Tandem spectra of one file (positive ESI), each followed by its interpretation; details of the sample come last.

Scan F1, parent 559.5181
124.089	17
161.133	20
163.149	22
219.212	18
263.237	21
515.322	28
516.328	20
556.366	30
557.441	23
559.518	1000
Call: Composition C34H68N2NaO2+; not identified further. This ion alone may not settle the call. It comes off at 627 s.

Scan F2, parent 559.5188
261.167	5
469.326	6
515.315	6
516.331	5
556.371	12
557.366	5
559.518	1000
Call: Best ion formula, uncertain: C34H68N2NaO2+. This ion alone may not settle the call. It comes off at 629 s.

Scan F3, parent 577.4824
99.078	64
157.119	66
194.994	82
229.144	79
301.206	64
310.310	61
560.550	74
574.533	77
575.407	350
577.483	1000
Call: Best ion formula, uncertain: C36H65O5+. This ion alone may not settle the call. It comes off at 621 s.

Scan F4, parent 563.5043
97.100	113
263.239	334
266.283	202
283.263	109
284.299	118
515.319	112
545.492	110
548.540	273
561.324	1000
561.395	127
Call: Best ion formula, uncertain: C36H67O4+. Much of the strong signal is not assigned to this ion. It comes off at 613 s.

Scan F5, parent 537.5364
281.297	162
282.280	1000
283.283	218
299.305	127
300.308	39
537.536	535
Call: Composition C34H69N2O2+; not identified further. A better scan would help confirm this. It comes off at 628 s.

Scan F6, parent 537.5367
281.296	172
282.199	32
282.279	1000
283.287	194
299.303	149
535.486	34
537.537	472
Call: [M+H]+ of C34H68N2O2; a weak lead is N-[2-(hexadecanoylamino)ethyl]hexadecanamide, CCCCCCCCCCCCCCCC(=O)NCCNC(=O)CCCCCCCCCCCCCCC or something close to it. Class: Fatty Acyls. It comes off at 627 s.
Possible structures for C34H68N2O2 [M+H]+ (probability): N-[2-(hexadecanoylamino)ethyl]hexadecanamide, CCCCCCCCCCCCCCCC(=O)NCCNC(=O)CCCCCCCCCCCCCCC (66%); something else (34%)
Fragment ions: 281.296 C18H37N2+; 282.279 C18H36NO+; 537.537 C34H69N2O2+ precursor

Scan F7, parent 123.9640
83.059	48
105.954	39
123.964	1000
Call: Likely inorganic or metal-containing ion. A better scan would help confirm this. It comes off at 621 s.

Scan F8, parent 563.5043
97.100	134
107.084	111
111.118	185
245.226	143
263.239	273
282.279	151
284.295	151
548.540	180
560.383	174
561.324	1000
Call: Best ion formula, uncertain: C36H67O4+. Much of the strong signal is not assigned to this ion. It comes off at 614 s.

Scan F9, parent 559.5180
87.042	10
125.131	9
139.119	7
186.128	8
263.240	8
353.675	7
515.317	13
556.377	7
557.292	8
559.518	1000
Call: Best ion formula, uncertain: C34H68N2NaO2+. This ion alone may not settle the call. It comes off at 628 s.

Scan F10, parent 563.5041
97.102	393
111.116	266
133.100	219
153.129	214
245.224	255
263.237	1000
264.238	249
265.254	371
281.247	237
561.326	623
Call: Composition C36H67O4+; not identified further. A better scan would help confirm this. It comes off at 616 s.

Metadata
Organism: Homo sapiens
Instrument: maXis impact HD
Study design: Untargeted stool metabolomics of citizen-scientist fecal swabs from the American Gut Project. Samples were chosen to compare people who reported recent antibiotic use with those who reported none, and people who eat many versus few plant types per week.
Extract: 90% ethanol-water
Method: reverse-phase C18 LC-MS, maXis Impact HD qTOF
Material: stool (fecal swab)
Data set: American Gut Phase 1 - Metabolomics
